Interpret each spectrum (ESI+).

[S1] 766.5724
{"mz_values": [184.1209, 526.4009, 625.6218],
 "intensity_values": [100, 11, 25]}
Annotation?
Best ion formula, uncertain: C44H81NO7P+. A better scan would help confirm this. Much of the strong signal is not assigned to this ion. RT 19.7 min.

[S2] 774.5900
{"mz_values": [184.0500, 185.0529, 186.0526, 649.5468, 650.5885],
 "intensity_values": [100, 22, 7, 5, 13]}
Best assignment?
Best ion formula, uncertain: C43H83NO8P+. What was isolated is the M+2 isotope of that ion. RT 19.7 min.

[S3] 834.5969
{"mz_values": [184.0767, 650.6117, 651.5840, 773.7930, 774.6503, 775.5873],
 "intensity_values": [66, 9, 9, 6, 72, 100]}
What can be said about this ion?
[M+H]+ of PC 40:6, C48H84NO8P. RT 19.9 min.

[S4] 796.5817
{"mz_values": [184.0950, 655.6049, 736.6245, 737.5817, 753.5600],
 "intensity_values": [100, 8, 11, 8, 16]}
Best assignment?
Best ion formula, uncertain: C45H83NO8P+. A better scan would help confirm this. RT 19.9 min.

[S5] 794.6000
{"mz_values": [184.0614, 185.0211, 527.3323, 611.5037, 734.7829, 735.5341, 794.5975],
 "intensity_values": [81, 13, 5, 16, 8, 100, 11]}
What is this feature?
Best ion formula, uncertain: C46H85NO7P+. A better scan would help confirm this. RT 20.0 min.

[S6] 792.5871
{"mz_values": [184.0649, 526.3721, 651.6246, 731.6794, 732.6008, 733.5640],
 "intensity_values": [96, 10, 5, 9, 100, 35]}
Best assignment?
Probably PC 38:4, C46H84NO8P, as [M+H-H2O]+. RT 20.0 min.

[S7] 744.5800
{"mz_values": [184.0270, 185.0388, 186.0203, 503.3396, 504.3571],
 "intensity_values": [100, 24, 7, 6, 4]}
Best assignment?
Best ion formula, uncertain: C42H81NO7P+. What was isolated is the M+2 isotope of that ion. RT 20.0 min.

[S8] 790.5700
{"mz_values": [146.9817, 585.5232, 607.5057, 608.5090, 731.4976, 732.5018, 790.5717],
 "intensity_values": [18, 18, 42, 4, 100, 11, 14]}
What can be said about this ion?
Likely formula C44H82NO7P ([M+Na]+, ion C44H82NNaO7P+). Class: Glycerophospholipids. RT 20.0 min.

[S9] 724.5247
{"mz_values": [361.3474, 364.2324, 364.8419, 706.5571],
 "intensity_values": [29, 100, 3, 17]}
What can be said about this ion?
Best ion formula, uncertain: C41H75NO7P+. A better scan would help confirm this. RT 20.2 min.

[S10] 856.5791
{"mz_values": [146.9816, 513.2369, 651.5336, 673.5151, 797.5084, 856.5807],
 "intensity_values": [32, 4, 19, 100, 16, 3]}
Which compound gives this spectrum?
Tentatively the lipid PC 40:6 (C48H84NO8P, [M+Na]+). RT 20.3 min.

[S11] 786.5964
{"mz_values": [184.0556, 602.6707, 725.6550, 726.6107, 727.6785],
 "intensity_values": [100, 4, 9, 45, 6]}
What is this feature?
Best ion formula, uncertain: C44H85NO8P+. Much of the strong signal is not assigned to this ion. RT 20.5 min.

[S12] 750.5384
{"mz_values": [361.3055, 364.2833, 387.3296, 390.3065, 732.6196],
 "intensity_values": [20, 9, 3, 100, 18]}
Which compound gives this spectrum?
Best ion formula, uncertain: C43H77NO7P+. A better scan would help confirm this. RT 20.5 min.

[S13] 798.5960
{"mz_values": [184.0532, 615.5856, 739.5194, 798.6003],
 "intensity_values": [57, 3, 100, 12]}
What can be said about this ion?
Best ion formula, uncertain: C45H85NO8P+. A better scan would help confirm this. RT 20.6 min.

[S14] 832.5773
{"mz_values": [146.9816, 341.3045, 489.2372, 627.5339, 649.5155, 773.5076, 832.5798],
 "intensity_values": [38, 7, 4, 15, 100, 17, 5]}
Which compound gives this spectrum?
Tentatively the lipid PC 38:4 (C46H84NO8P, [M+Na]+). RT 20.7 min.

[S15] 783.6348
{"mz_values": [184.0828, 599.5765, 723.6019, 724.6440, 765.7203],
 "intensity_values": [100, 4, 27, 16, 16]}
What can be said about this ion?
Probably SM 40:3;O2, C45H87N2O6P, as [M+H]+. A better scan would help confirm this. RT 20.8 min.

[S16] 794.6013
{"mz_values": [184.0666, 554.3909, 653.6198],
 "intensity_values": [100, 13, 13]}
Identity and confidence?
Best ion formula, uncertain: C46H85NO7P+. Much of the strong signal is not assigned to this ion. RT 21.1 min.

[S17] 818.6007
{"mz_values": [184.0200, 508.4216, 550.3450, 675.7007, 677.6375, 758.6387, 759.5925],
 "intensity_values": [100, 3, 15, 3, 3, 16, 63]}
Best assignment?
Best ion formula, uncertain: C48H85NO7P+. A better scan would help confirm this. Much of the strong signal is not assigned to this ion. RT 21.1 min.

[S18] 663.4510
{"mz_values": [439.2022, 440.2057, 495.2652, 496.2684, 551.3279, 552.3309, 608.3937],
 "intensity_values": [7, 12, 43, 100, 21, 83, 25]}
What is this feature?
[M+H]+ of C42H63O4P, probably Tris(2,4-di-tert-butylphenyl)phosphate, CC(C)(C)c1ccc(OP(=O)(Oc2ccc(C(C)(C)C)cc2C(C)(C)C)Oc2ccc(C(C)(C)C)cc2C(C)(C)C)c(C(C)(C)C)c1. RT 21.2 min.

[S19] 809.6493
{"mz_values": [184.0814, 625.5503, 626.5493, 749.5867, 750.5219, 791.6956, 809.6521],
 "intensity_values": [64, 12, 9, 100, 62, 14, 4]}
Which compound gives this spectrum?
Best ion formula, uncertain: C47H90N2O6P+. A better scan would help confirm this. RT 21.2 min.

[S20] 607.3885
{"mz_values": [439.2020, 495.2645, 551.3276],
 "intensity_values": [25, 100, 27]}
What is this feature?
Likely formula C38H55O4P ([M+H]+, ion C38H56O4P+). RT 21.2 min.
Possible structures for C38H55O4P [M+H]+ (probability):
CC(C)(C)c1ccc(OP(=O)(Oc2ccc(C(C)(C)C)cc2C(C)(C)C)Oc2ccc(C(C)(C)C)cc2C(C)(C)C)cc1 (in silico) 0.16
(2-tert-butylphenyl) bis(2,4-ditert-butylphenyl) phosphate, CC(C)(C)c1ccc(OP(=O)(Oc2ccccc2C(C)(C)C)Oc2ccc(C(C)(C)C)cc2C(C)(C)C)c(C(C)(C)C)c1 0.04
other 0.80

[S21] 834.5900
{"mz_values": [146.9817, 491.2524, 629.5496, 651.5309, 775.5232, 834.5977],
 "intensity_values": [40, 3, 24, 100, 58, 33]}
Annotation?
Best ion formula, uncertain: C46H86NNaO8P+. Class: Glycerophospholipids. RT 21.4 min.

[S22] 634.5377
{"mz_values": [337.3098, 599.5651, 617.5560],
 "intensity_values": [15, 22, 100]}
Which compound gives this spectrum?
Best ion formula, uncertain: C39H72NO5+. Much of the strong signal is not assigned to this ion. RT 21.5 min.

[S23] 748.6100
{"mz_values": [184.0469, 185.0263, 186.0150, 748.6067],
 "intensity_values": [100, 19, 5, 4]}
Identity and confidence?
Best ion formula, uncertain: C42H85NO7P+. What was isolated is the M+2 isotope of that ion. RT 21.6 min.

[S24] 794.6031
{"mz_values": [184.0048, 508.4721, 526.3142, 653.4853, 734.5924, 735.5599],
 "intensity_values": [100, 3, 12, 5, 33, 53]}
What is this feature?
Best ion formula, uncertain: C46H85NO7P+. A better scan would help confirm this. Much of the strong signal is not assigned to this ion. RT 21.7 min.

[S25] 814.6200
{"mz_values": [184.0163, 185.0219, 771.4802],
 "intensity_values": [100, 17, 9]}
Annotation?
Best ion formula, uncertain: C46H87NO8P+. What was isolated is the M+2 isotope of that ion. RT 21.7 min.

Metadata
Acquired on: LTQ Velos ETD
Run type: pooled QC
Method: LC-MS/MS lipidomics, positive mode
Title: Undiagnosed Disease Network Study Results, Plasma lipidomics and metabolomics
